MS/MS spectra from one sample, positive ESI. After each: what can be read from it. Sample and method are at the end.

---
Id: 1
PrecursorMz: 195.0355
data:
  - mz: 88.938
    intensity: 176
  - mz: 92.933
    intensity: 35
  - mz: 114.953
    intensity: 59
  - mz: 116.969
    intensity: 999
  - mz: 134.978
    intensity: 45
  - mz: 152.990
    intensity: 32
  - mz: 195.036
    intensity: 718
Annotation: Reads as inorganic or metal-containing ion. It comes off at 7.1 min.

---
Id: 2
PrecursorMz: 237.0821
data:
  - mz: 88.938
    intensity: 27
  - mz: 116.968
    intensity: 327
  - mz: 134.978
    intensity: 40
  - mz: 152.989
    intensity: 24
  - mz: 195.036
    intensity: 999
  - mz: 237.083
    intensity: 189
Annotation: Reads as calcium adduct ion (CaC8H21O3S+). It comes off at 7.1 min.

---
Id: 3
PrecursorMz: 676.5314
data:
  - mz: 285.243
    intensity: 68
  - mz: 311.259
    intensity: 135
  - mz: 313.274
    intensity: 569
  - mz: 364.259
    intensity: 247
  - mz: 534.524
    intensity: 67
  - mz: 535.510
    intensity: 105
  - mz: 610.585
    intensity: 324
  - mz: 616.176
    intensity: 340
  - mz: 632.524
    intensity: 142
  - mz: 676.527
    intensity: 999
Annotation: C37H75NO7P+; most likely C37H74NO7P as [M+H]+. No structure assigned. It comes off at 7.1 min.

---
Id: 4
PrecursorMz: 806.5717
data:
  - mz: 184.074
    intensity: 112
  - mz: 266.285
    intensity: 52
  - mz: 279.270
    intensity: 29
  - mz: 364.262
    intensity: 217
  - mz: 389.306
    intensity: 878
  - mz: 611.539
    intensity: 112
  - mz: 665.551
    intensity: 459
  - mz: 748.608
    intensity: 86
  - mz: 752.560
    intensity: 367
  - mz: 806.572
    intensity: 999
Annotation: Ion formula probably C46H81NO8P+. Class: Glycerophospholipids. It comes off at 7.1 min.
Peak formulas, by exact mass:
  m/z 184.074 C5H15NO4P+
  m/z 266.285 C18H36N+
  m/z 389.306 C25H41O3+
  m/z 611.539 C41H71O3+
  m/z 665.551 C44H73O4+
  m/z 752.560 C43H79NO7P+ (loss of C3H2O)
  m/z 806.572 precursor

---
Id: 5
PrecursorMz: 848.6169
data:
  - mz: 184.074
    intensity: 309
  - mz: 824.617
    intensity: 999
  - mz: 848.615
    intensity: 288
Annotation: Ion formula probably C49H87NO8P+. It comes off at 7.1 min.

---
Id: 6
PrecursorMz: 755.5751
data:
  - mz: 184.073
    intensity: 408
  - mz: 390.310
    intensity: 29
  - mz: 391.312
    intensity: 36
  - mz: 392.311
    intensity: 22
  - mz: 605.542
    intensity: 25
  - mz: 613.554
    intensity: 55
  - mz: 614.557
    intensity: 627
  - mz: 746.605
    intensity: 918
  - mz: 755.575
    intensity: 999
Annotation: Ion formula probably C42H80N2O7P+. A better scan would help confirm this. It comes off at 7.1 min.
Peak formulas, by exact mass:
  m/z 184.073 C5H15NO4P+
  m/z 755.575 precursor

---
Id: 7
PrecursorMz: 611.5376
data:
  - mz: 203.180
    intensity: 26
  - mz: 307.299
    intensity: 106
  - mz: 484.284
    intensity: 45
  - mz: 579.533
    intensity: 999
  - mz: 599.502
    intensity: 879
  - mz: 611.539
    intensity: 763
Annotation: Reads as inorganic or metal-containing ion. It comes off at 7.3 min.

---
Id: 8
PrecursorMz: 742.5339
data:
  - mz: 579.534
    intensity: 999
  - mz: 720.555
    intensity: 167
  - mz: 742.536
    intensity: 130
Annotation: Ion formula probably C39H78NNaO8P+. Class: Glycerophospholipids. A better scan would help confirm this. It comes off at 7.3 min.

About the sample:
Species: Rattus norvegicus
Preparation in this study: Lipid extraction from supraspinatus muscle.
Run details: health: rotator cuff tear; setting: left shoulder; time: 30 days after surgery; material: supraspinatus muscle
Dataset: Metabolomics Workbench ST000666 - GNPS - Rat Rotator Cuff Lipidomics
